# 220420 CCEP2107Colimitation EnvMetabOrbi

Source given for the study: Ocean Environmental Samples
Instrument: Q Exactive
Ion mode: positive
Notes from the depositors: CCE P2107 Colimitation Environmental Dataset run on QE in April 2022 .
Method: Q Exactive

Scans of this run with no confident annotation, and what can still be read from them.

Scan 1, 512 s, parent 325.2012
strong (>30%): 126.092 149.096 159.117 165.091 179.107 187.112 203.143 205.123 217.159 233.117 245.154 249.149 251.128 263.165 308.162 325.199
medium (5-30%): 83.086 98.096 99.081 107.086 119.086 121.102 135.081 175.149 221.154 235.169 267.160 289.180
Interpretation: Losses from the precursor: 2 H2O to 289.180. Small ions: 159.117 C12H15+, 149.096 C10H13O+, 135.081 C9H11O+, 126.092 C7H12NO+, 121.102 C9H13+, 119.086 C9H11+, 107.086 C8H11+, 99.081 C6H11O+, 98.096 C6H12N+, 83.086 C6H11+. No formula scored well. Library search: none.

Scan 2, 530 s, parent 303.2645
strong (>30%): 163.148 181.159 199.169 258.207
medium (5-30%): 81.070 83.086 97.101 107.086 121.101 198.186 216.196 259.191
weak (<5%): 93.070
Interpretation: Losses from the precursor: C2H7N to 258.207. Small ions: 97.101 C7H13+, 83.086 C6H11+, 81.070 C6H9+. Formula candidates: C16H35N2O3+ (score 0.40, explains 79%). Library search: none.

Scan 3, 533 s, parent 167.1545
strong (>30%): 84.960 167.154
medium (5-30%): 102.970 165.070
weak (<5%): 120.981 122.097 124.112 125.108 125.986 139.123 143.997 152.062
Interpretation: The ion is C10H19N2+. This scan alone may not settle the call.

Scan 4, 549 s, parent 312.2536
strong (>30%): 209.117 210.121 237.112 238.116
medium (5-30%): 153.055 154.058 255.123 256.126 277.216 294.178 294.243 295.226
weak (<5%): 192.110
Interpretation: The ion is C18H34NO3+. This scan alone may not settle the call. Some main peaks are unassigned, so the spectrum may be mixed.

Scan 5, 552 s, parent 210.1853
strong (>30%): 210.185 [precursor]
medium (5-30%): 81.070 [C6H9+ (C7H15NO lost)] 95.086 [C7H11+ (C6H13NO lost)] 109.101 [C8H13+ (C5H11NO lost)] 139.123 167.154 175.148 [C13H19+ (H2O + NH3 lost)]
weak (<5%): 79.054 [C6H7+ (C7H17NO lost)] 83.086 [C6H11+ (C7H13NO lost)] 84.081 [C5H10N+ (C8H14O lost)] 91.054 [C7H7+ (C6H17NO lost)] 93.070 [C7H9+ (C6H15NO lost)] 97.101 [C7H13+ (C6H11NO lost)] 98.096 [C6H12N+ (C7H12O lost)] 100.112 [C6H14N+ (C7H10O lost)] 105.070 [C8H9+ (C5H15NO lost)] 107.086 [C8H11+ (C5H13NO lost)] 111.080 [C7H11O+ (C6H13N lost)] 111.092 119.086 121.101 [C9H13+ (C4H11NO lost)] 125.107 133.101 147.117 [C11H15+ (C2H9NO lost)] 163.148 [C12H19+ (CH5NO lost)] 182.190 [C12H24N+ (CO lost)] 192.175 [C13H22N+ (H2O lost)] 193.159 [C13H21O+ (NH3 lost)]
Interpretation: The ion is C13H24NO+.

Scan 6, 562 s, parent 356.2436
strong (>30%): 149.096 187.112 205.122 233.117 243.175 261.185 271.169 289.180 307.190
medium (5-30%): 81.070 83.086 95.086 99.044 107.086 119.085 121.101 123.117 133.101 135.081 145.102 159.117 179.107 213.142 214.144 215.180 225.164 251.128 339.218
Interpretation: Reads as calcium adduct ion (CaC14H37N4O2Na+).

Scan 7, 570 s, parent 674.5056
strong (>30%): 115.075 [C6H11O2+] 117.091 [C6H13O2+] 175.133 [C9H19O3+]
medium (5-30%): 87.044 [C4H7O2+] 89.060 [C4H9O2+] 91.891 101.096 [C6H13O+] 119.086 [C9H11+] 133.086 175.147 [C13H19+] 233.174 291.216 [C15H31O5+]
weak (<5%): 99.044 [C5H7O2+] 99.080 [C6H11O+] 332.233
Interpretation: Tentatively PPG (11), CC(O)COC(C)COC(C)COC(C)COC(C)COC(C)COC(C)COC(C)COC(C)COC(C)COC(C)CO (C33H68O12, [M+NH4]+). Likely class: Organooxygen compounds.
Chance of each structure for C33H68O12 [M+NH4]+: 0.69 PPG (11), CC(O)COC(C)COC(C)COC(C)COC(C)COC(C)COC(C)COC(C)COC(C)COC(C)COC(C)CO | 0.31 other

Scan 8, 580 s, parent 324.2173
strong (>30%): 145.101 [C11H13+ (C7H17NO4 lost)] 147.081 [C10H11O+ (C8H19NO3 lost)] 159.117 [C12H15+ (C6H15NO4 lost)] 169.101 [C13H13+ (C5H17NO4 lost)] 187.112 193.086 [C11H13O3+ (C7H17NO lost)] 205.123 [C13H17O2+ (C5H13NO2 lost)] 233.117 251.128 [C14H19O4+ (C4H11N lost)] 261.185 [C17H25O2+ (CH5NO2 lost)] 271.169 [C18H23O2+ (2 H2O + NH3 lost)] 289.180 [C18H25O3+ (H2O + NH3 lost)]
medium (5-30%): 83.086 [C6H11+] 95.086 [C7H11+] 107.086 [C8H11+] 109.101 [C8H13+] 119.086 [C9H11+] 121.101 [C9H13+] 153.091 [C9H13O2+ (C9H17NO2 lost)] 165.091 [C10H13O2+ (C8H17NO2 lost)] 177.091 [C11H13O2+ (C7H17NO2 lost)] 191.070 191.106 [C12H15O2+ (C6H15NO2 lost)] 215.107 225.164 [C17H21+ (CH9NO4 lost)] 243.175 [C17H23O+ (CH7NO3 lost)] 289.215 307.190 [C18H27O4+ (NH3 lost)]
Interpretation: Likely formula C18H26O4 ([M+NH4]+, ion C18H30NO4+).
